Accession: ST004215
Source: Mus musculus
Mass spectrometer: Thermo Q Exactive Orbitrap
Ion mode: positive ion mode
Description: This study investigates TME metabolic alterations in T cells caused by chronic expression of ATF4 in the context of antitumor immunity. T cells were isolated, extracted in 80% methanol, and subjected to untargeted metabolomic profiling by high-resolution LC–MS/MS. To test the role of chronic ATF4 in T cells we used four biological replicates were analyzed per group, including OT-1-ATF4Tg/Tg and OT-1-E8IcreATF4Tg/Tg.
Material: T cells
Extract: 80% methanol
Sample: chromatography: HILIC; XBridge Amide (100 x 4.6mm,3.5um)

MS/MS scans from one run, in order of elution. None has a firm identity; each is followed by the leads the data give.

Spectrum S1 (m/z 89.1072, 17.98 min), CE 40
Vs, over 60%:
72.081 [C4H10N+]
W, up to 5%:
72.044
Annotation: Ion C4H13N2+, likely [M+H]+ of C4H12N2; structure open. Likely class: Organonitrogen compounds. Estimated probability 0.79.
Possible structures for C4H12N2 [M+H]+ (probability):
Putrescine, NCCCCN (0.14)
1,1-Dimethylethylenediamine, CN(C)CCN (0.05)
N-Ethylethylenediamine, CCNCCN (0.04)
3-aminopropyl(methanidyl)azanium, [CH2-][NH2+]CCCN (0.04)
other (0.73)

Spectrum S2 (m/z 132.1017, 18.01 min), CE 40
Vs, over 60%:
86.096 [C5H12N+]
W, up to 5%:
69.070 [C5H9+]
Annotation: Ion C6H14NO2+, likely [M+H]+ of C6H13NO2; structure open. Estimated probability 0.85.
Possible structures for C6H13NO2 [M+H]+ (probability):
Norleucine, CCCCC(N)C(=O)O (0.30)
Leucine, CC(C)CC(N)C(=O)O (0.11)
other (0.59)

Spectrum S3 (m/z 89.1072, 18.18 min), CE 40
Vs, over 60%:
72.081 [C4H10N+]
M, 5 to 25%:
72.044
Annotation: Tentatively Putrescine, NCCCCN (C4H12N2, [M+H]+). Estimated probability 0.67.
Possible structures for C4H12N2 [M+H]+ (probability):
Putrescine, NCCCCN (0.67)
other (0.33)
